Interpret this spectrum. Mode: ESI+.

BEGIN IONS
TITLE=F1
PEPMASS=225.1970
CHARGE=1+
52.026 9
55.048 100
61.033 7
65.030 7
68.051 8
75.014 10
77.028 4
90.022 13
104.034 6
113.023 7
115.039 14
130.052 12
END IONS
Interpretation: Best ion formula, uncertain: C13H25N2O+. This scan alone may not settle the call. Some main peaks are unassigned, so the spectrum may be mixed. Retention time: 2.0 min.

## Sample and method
Organism: Antarctic bacteria
Instrument: Agilent QTOF
Project: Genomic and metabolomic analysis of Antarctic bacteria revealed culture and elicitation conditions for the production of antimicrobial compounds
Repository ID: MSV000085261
